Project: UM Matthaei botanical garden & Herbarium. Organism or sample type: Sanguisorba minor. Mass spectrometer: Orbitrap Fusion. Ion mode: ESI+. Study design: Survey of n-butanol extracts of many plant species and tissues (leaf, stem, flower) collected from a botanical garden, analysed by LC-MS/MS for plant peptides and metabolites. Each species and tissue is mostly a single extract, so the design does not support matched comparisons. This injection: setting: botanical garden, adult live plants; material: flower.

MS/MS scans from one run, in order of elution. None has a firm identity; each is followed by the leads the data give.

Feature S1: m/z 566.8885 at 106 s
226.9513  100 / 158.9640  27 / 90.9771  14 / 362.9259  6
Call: Likely inorganic or metal-containing ion. Confidence 0.80.

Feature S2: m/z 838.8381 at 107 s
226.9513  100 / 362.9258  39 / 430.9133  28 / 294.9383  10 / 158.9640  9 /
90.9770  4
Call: Probably not a sample metabolite as such: salt cluster ion, C12H8O20F6Na11+. Confidence 0.89.

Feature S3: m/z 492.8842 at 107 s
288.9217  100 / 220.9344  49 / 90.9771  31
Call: Likely inorganic or metal-containing ion. Confidence 0.80.

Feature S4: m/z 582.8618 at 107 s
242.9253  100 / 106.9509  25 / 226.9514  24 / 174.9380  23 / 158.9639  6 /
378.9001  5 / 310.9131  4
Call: Likely inorganic or metal-containing ion. Confidence 0.80.

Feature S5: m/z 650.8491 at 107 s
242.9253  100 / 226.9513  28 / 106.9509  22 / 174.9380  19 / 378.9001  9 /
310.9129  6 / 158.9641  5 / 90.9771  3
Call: Likely inorganic or metal-containing ion. Confidence 0.80.

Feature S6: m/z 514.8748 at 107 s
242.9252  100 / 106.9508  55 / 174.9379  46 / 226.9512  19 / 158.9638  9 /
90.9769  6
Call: Likely inorganic or metal-containing ion. Confidence 0.80.

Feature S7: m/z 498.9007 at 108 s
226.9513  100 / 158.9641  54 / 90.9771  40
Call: Probably not a sample metabolite as such: salt cluster ion, C7H3O10F6Na6+. Confidence 0.96.

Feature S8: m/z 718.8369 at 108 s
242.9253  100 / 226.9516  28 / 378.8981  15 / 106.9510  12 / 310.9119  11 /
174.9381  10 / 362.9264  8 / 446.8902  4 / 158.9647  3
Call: Probably not a sample metabolite as such: salt cluster ion, C10H10O20Na10K+. Confidence 0.83.

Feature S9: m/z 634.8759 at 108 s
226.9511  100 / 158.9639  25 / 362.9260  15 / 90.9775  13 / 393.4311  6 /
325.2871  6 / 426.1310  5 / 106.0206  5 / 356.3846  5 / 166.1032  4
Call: Likely inorganic or metal-containing ion. Confidence 0.80.

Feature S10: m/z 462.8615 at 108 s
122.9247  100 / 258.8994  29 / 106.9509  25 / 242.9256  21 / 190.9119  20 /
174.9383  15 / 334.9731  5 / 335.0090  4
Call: Likely inorganic or metal-containing ion. Confidence 0.80.

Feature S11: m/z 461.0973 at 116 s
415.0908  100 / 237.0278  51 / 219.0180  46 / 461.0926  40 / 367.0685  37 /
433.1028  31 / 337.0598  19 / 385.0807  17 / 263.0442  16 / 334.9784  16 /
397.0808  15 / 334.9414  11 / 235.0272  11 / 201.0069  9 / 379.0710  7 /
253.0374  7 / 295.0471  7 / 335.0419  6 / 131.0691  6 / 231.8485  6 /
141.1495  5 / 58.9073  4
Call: Likely metal adduct ion. Confidence 0.84.

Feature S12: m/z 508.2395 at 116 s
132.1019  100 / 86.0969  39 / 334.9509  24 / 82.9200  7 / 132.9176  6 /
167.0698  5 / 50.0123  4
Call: Ion formula probably C22H38NO12+. This scan alone may not settle the call. Confidence 0.79.
Fragment ions: 167.0698 C9H11O3+ | 132.1019 C6H14NO2+ | 86.0969 C5H12N+

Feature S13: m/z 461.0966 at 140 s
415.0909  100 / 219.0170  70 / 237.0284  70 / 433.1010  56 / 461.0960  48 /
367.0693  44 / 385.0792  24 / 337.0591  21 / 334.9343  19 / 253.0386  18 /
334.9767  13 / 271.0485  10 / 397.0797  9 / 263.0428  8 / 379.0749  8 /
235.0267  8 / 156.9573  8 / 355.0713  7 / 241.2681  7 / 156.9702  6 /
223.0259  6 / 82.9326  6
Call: Likely metal adduct ion. Confidence 0.84.

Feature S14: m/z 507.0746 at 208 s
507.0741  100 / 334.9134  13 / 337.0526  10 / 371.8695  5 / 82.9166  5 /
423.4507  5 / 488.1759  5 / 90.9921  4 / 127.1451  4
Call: Ion formula probably C20H20NaO14+.

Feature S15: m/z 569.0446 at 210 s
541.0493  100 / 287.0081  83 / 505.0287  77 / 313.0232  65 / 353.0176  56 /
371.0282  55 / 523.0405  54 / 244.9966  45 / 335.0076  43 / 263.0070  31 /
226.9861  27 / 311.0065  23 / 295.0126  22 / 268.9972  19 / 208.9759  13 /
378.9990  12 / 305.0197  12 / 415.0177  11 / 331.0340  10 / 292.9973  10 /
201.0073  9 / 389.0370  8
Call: Losses from the precursor: CO to 541.0493, CH2O2 to 523.0405, CH2O2 + H2O to 505.0287.
